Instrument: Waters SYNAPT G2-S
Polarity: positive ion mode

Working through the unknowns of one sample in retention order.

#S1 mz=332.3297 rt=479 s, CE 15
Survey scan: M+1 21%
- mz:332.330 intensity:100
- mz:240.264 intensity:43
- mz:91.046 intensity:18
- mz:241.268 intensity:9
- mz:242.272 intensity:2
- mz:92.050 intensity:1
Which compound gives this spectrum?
The ion is C23H42N+. A better scan would help confirm this.

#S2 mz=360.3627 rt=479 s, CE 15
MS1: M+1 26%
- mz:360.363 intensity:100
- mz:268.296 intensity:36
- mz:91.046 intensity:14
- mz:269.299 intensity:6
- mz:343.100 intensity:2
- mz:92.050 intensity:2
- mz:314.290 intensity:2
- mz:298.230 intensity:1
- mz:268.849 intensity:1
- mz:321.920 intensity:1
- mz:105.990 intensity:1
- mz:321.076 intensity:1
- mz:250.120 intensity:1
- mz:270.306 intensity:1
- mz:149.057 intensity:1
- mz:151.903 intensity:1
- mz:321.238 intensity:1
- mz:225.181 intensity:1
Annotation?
Likely Cetalkonium, CCCCCCCCCCCCCCCC[N+](C)(C)Cc1ccccc1 or a close isomer (C25H46N, [M]+). A better scan would help confirm this.
Possible structures for C25H46N [M]+ (probability): Cetalkonium, CCCCCCCCCCCCCCCC[N+](C)(C)Cc1ccccc1, p=0.77; other, p=0.23
Assigned peaks: 360.363: C25H46N+ precursor; 268.296: C18H38N+ (loss of C7H8)

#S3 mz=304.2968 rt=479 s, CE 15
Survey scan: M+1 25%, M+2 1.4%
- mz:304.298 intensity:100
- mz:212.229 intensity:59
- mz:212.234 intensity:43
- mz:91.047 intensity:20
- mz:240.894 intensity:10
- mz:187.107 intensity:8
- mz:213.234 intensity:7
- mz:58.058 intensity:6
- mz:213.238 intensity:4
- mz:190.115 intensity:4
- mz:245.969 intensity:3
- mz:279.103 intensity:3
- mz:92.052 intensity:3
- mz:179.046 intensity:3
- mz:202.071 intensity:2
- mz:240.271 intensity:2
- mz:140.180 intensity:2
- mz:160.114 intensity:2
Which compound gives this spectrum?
The ion is C21H38N+. A better scan would help confirm this. Some main peaks are unassigned, so the spectrum may be mixed.

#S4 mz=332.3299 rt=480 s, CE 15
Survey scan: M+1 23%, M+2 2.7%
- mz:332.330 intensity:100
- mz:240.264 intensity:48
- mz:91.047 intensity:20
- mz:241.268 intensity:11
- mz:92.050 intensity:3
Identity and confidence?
The ion is C23H42N+. A better scan would help confirm this.

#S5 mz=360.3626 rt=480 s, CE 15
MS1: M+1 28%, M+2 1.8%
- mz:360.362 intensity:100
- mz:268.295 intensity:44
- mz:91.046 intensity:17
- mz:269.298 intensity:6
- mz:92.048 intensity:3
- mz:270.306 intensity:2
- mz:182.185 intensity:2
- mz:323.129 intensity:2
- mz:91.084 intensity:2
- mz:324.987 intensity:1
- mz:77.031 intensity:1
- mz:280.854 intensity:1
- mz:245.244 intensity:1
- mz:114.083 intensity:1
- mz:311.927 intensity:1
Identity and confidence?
Tentative composition C25H46N+. A better scan would help confirm this.

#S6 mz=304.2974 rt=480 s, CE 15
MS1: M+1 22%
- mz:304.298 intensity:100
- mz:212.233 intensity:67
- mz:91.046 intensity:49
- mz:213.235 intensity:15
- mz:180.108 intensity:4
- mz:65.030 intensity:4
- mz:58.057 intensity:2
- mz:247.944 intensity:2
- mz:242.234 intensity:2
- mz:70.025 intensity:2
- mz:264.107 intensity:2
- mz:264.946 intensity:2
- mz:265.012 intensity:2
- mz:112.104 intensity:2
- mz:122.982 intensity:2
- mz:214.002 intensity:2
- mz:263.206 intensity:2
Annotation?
The ion is C21H38N+. A better scan would help confirm this. Some main peaks are unassigned, so the spectrum may be mixed.

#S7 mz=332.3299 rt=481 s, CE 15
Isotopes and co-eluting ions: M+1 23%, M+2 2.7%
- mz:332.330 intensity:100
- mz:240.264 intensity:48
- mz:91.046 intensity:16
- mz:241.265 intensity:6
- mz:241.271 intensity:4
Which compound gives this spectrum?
The ion is C23H42N+. A better scan would help confirm this.

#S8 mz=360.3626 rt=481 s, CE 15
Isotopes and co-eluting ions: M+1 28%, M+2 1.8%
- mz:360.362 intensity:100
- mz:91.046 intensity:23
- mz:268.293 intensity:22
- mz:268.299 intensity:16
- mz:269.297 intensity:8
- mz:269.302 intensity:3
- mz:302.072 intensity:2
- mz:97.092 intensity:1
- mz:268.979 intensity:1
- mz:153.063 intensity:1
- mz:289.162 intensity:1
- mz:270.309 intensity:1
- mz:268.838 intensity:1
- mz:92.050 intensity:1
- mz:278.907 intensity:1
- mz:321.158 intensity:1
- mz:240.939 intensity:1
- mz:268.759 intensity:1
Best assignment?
Tentative composition C25H46N+. A better scan would help confirm this.

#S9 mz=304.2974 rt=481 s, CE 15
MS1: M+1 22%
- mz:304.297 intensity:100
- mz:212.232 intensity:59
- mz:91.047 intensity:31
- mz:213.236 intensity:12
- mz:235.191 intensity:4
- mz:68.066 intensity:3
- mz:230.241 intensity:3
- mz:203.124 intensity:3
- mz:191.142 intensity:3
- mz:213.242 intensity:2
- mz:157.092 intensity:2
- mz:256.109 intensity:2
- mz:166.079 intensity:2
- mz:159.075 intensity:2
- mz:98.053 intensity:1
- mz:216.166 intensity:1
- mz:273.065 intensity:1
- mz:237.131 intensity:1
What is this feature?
The ion is C21H38N+. A better scan would help confirm this. Some main peaks are unassigned, so the spectrum may be mixed.

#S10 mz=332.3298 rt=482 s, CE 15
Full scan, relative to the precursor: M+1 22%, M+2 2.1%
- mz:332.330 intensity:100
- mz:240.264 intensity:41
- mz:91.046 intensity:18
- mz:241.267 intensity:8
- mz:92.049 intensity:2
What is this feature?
The ion is C23H42N+. A better scan would help confirm this.

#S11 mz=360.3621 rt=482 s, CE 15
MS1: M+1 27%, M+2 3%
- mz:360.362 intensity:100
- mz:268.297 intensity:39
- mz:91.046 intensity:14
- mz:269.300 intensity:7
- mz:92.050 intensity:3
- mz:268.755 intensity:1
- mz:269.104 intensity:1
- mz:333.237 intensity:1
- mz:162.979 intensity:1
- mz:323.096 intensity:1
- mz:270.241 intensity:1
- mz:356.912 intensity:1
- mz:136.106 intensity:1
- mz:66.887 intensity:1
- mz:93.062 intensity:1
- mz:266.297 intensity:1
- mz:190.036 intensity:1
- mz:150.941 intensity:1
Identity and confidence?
Tentatively Cetalkonium, CCCCCCCCCCCCCCCC[N+](C)(C)Cc1ccccc1 or a related isomer (C25H46N, [M]+).
Possible structures for C25H46N [M]+ (probability): Cetalkonium, CCCCCCCCCCCCCCCC[N+](C)(C)Cc1ccccc1, p=0.65; other, p=0.35
Assigned peaks: 360.362: C25H46N+ precursor; 268.297: C18H38N+ (loss of C7H8)

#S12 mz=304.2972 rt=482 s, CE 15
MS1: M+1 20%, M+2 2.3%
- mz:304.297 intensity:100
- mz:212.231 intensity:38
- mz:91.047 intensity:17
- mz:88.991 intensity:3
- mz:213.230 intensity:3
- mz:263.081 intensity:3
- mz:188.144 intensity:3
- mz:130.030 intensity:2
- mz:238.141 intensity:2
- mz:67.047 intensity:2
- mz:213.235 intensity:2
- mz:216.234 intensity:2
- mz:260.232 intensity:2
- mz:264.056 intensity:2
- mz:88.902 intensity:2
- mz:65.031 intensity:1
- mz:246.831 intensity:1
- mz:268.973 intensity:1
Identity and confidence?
The ion is C21H38N+. A better scan would help confirm this.

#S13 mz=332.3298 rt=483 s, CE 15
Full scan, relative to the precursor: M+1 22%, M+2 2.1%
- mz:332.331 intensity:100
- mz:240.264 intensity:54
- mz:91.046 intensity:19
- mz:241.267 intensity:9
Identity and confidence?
The ion is C23H42N+. A better scan would help confirm this.

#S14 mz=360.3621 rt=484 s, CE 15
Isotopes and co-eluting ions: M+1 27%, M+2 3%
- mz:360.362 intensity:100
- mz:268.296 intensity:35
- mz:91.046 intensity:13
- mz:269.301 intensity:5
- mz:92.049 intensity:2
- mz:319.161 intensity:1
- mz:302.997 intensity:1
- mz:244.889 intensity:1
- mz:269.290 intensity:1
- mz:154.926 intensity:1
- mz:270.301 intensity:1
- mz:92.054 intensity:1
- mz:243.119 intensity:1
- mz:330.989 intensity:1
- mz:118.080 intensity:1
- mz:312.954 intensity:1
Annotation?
Tentatively Cetalkonium, CCCCCCCCCCCCCCCC[N+](C)(C)Cc1ccccc1 or a related isomer (C25H46N, [M]+).
Possible structures for C25H46N [M]+ (probability): Cetalkonium, CCCCCCCCCCCCCCCC[N+](C)(C)Cc1ccccc1, p=0.66; other, p=0.34
Assigned peaks: 360.362: C25H46N+ precursor; 268.296: C18H38N+ (loss of C7H8)

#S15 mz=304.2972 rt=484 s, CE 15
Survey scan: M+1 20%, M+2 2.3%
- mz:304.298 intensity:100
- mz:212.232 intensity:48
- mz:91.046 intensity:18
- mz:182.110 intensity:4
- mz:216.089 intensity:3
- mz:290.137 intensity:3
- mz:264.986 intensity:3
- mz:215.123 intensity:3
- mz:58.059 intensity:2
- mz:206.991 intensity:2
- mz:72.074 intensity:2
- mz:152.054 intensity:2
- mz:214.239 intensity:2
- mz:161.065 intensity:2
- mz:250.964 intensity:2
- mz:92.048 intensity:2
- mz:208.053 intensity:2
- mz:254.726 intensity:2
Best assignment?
The ion is C21H38N+. A better scan would help confirm this.
